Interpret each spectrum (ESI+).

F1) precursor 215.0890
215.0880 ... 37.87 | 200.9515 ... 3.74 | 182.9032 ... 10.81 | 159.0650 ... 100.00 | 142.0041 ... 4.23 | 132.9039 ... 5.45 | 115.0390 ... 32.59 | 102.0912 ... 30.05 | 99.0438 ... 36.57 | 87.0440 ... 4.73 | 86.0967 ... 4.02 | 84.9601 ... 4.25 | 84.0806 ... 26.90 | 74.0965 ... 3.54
No formula scored well. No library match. Elutes at 287 s.

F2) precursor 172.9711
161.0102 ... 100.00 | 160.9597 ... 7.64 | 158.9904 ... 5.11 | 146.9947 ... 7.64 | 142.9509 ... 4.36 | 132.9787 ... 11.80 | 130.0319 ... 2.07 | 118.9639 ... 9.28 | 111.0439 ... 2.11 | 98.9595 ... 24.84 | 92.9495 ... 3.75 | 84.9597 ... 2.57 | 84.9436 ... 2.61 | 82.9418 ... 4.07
Reads as inorganic or metal-containing ion. Elutes at 267 s.

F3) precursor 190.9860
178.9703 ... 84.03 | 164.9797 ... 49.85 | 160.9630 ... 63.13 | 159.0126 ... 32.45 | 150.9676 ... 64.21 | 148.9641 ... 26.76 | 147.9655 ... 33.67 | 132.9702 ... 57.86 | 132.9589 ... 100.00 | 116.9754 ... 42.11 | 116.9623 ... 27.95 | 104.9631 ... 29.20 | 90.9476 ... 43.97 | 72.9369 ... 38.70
Reads as inorganic or metal-containing ion. Elutes at 315 s.

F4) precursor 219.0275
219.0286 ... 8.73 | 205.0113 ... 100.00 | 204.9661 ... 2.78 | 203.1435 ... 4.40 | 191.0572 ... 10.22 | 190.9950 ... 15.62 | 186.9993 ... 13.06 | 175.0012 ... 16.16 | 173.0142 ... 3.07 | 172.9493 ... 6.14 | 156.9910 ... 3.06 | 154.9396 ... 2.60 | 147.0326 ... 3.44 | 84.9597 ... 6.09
Mass differences fit C2H4 to 190.9950. Ranked ion formulas (unconfirmed): C5H8N4O4P+, score 0.10. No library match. Elutes at 328 s.

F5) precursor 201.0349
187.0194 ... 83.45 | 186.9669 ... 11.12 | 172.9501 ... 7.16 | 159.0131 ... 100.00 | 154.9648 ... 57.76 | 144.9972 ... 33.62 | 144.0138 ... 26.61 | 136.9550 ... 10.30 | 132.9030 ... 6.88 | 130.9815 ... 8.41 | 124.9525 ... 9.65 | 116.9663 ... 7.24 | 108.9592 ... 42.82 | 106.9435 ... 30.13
No formula scored well. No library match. Elutes at 399 s.

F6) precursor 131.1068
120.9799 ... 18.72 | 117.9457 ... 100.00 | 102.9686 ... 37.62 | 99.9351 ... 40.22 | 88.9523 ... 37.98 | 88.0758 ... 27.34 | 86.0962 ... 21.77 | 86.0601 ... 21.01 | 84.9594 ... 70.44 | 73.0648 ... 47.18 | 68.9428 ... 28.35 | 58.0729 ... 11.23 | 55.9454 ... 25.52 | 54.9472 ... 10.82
No formula scored well. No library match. Elutes at 383 s.

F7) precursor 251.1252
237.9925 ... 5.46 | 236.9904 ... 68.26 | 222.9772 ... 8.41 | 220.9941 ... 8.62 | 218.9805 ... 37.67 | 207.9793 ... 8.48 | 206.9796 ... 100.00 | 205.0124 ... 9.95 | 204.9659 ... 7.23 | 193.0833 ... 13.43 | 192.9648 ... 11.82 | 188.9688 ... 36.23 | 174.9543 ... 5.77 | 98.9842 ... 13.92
Best ion formula, uncertain: C12H20NaO4+. Another ion of the same compound would help confirm this. Much of the strong signal is not assigned to this ion. Elutes at 439 s.

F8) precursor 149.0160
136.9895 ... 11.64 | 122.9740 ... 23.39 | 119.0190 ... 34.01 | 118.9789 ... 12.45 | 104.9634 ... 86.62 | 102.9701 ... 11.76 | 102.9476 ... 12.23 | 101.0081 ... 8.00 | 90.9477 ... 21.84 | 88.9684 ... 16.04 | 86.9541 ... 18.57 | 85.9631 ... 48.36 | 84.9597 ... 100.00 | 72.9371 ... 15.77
Reads as inorganic or metal-containing ion. Elutes at 374 s.

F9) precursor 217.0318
217.0305 ... 24.47 (precursor) | 204.0187 ... 4.97 | 203.0163 ... 100.00 (C5H8NaO7+) | 202.9647 ... 12.40 | 199.0214 ... 7.68 (C6H8NaO6+) | 189.0000 ... 25.70 (C4H6NaO7+) | 187.0212 ... 5.17 (C5H8NaO6+) | 185.0055 ... 37.73 (C5H6NaO6+) | 173.0061 ... 18.63 (C4H6NaO6+) | 170.9902 ... 4.82 (C4H4NaO6+) | 154.9956 ... 6.97 (C4H4NaO5+) | 123.0807 ... 13.49 | 84.9594 ... 7.14 | 80.9474 ... 4.57
Ion C6H10NaO7+, likely [M+Na]+ of C6H10O7; structure open. Elutes at 388 s.
Candidates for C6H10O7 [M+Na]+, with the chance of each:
2,3,4,5-tetrahydroxy-6-oxohexanoic acid, O=CC(O)C(O)C(O)C(O)C(=O)O (11%)
none of these (89%)

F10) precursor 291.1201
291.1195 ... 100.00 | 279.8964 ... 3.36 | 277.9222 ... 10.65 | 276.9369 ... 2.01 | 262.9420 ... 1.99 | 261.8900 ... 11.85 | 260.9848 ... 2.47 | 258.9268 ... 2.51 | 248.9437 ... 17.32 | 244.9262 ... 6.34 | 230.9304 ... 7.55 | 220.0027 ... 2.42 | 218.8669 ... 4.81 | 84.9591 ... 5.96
Best ion formula, uncertain: C14H20NaO5+. Another ion of the same compound would help confirm this. Elutes at 443 s.

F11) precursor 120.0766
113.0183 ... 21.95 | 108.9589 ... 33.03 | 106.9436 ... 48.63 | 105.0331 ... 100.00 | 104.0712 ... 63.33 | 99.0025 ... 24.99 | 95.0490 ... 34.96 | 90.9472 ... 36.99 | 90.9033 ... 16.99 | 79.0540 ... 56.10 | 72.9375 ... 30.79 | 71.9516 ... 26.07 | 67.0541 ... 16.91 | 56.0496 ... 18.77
No formula scored well. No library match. Elutes at 326 s.

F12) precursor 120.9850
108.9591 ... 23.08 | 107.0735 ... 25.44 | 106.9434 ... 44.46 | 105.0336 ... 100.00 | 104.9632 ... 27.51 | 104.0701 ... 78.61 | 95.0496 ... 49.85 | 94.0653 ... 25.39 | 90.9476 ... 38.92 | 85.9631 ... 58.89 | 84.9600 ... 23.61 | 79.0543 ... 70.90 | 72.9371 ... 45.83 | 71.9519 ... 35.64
No formula scored well. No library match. Elutes at 270 s.

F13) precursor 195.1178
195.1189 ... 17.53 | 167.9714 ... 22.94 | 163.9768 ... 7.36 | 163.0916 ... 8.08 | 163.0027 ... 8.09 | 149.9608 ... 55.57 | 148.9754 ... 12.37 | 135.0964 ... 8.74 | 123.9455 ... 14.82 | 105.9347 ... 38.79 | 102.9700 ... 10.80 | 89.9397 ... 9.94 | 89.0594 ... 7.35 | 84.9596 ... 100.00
Reads as inorganic or metal-containing ion. Elutes at 260 s.

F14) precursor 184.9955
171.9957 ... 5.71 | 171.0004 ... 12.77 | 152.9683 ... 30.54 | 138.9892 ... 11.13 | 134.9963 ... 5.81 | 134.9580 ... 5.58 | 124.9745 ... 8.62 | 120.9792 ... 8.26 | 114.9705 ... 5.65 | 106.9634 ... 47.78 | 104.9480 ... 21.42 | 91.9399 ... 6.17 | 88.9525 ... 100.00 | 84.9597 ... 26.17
Reads as inorganic or metal-containing ion. Elutes at 332 s.

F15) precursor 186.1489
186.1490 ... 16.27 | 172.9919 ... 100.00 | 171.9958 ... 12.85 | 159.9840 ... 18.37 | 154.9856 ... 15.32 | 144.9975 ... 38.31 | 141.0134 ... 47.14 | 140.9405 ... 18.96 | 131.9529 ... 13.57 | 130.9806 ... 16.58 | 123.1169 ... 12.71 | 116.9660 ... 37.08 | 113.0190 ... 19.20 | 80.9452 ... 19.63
Best ion formula, uncertain: C10H20NO2+. Much of the strong signal is not assigned to this ion. Elutes at 383 s.

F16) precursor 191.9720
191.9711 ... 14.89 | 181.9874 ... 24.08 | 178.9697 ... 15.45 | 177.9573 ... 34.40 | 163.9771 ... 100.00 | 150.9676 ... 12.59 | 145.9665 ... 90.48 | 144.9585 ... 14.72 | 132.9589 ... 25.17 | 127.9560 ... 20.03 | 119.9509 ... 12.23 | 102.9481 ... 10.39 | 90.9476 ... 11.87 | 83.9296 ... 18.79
Reads as inorganic or metal-containing ion. Elutes at 368 s.

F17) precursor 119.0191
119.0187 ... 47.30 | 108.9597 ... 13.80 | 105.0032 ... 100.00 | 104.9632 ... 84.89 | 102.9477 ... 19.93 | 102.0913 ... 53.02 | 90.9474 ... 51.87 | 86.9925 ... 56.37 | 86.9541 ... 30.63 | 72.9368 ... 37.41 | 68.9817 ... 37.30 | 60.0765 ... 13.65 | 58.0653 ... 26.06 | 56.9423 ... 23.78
Mass differences fit CH4O to 86.9925. No formula scored well. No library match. Elutes at 314 s.

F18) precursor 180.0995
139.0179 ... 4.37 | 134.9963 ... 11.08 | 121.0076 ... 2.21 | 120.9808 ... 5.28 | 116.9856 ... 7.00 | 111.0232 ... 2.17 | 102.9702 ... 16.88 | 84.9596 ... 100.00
Ion formula C8H15NNaO2+; adduct and structure open. Another ion of the same compound would help confirm this. Much of the strong signal is not assigned to this ion. Elutes at 346 s.

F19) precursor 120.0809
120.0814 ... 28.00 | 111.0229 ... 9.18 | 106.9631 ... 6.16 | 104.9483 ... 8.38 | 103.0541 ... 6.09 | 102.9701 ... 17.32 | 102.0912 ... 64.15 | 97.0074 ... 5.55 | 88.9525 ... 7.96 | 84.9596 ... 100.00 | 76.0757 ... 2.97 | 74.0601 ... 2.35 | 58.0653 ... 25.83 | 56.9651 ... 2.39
Ion formula C8H10N+; adduct and structure open. Much of the strong signal is not assigned to this ion. Elutes at 326 s.

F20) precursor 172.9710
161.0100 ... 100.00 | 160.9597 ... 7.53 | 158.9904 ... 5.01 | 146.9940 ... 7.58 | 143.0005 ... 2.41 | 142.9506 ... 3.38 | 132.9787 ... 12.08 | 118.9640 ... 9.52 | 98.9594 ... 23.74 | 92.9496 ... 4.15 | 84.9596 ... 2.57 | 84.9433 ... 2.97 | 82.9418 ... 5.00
Reads as inorganic or metal-containing ion. Elutes at 369 s.

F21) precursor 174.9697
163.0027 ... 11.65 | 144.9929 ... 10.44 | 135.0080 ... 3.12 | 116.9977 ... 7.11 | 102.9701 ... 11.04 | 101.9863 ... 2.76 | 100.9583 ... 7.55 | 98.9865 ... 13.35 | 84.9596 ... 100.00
Reads as inorganic or metal-containing ion. Elutes at 441 s.

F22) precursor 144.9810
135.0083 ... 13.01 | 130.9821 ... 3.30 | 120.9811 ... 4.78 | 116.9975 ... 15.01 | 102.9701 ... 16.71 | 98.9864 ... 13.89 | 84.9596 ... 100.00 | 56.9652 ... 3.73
Reads as inorganic or metal-containing ion. Elutes at 364 s.

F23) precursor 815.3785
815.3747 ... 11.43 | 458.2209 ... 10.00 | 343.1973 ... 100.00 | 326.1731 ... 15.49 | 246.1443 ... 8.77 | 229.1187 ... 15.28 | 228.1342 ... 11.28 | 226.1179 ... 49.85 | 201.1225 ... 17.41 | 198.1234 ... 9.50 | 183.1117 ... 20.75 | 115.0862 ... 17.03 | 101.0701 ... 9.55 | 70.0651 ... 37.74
No formula scored well. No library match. Elutes at 379 s.

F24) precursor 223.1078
208.9579 ... 8.23 | 204.9660 ... 4.97 | 192.9644 ... 14.18 | 190.9958 ... 6.71 | 177.9682 ... 7.34 | 177.1020 ... 32.91 (C10H13N2O+) | 167.0893 ... 4.64 | 166.0863 ... 91.26 (C9H12NO2+) | 163.0009 ... 7.39 | 150.0865 ... 5.55 | 149.9612 ... 5.56 | 149.0230 ... 4.60 (C8H5O3+) | 120.0807 ... 100.00 (C8H10N+) | 84.9596 ... 19.53
Tentatively Glycyl-phenylalanine, NCC(=O)NC(Cc1ccccc1)C(=O)O or a related isomer (C11H14N2O3, [M+H]+). Likely class: Carboxylic acids and derivatives. A better scan would help confirm this. Elutes at 268 s.
Candidates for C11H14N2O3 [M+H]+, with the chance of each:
Glycyl-phenylalanine, NCC(=O)NC(Cc1ccccc1)C(=O)O (54%)
none of these (46%)

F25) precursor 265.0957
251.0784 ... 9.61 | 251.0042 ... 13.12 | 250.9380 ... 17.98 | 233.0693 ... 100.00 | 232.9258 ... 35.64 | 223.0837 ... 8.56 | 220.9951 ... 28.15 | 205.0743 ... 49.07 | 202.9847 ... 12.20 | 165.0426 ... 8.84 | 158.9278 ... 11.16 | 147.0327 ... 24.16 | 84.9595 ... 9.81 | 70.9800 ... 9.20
Mass differences fit CH4O to 233.0693, C2H4O2 to 205.0743. No formula scored well. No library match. Elutes at 385 s.

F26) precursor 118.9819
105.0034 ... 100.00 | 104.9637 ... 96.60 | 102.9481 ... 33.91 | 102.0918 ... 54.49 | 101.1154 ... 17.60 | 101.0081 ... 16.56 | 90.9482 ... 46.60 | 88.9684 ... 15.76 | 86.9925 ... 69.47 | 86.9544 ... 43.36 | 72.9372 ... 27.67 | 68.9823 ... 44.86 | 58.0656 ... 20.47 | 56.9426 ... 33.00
No formula scored well. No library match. Elutes at 295 s.

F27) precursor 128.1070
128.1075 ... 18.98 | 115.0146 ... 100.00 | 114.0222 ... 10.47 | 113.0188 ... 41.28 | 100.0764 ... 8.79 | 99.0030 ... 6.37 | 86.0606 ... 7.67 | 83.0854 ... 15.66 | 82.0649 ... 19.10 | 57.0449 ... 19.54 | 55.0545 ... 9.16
Best ion formula, uncertain: C7H14NO+. Much of the strong signal is not assigned to this ion. Elutes at 276 s.

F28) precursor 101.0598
101.0597 ... 79.79 (precursor) | 85.0285 ... 23.17 (C4H5O2+) | 84.0893 ... 21.24 | 84.0452 ... 19.07 | 83.0496 ... 31.27 (C5H7O+) | 74.0601 ... 44.51 | 68.9819 ... 12.85 | 60.0444 ... 13.32 | 59.0493 ... 30.83 (C3H7O+) | 57.0701 ... 31.69 (C4H9+) | 55.0543 ... 100.00 (C4H7+)
Tentatively 5-valerolactone, O=C1CCCCO1 or a related isomer (C5H8O2, [M+H]+). Elutes at 289 s.
Candidates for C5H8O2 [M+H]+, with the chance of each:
5-valerolactone, O=C1CCCCO1 (29%)
Gamma-Valerolactone, CC1CCC(=O)O1 (6%)
4-pentenoic acid, C=CCCC(=O)O (4%)
none of these (61%)

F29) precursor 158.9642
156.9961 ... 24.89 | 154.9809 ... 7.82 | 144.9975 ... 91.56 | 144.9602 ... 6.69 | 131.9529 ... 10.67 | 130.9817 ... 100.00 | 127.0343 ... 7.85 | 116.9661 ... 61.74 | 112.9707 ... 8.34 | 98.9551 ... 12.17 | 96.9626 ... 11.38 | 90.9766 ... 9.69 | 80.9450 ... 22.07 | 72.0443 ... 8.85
Reads as inorganic or metal-containing ion. Elutes at 275 s.

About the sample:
Species: Mus musculus
Instrument: Q Exactive HF
Sample: material: pancreatic islets
Project: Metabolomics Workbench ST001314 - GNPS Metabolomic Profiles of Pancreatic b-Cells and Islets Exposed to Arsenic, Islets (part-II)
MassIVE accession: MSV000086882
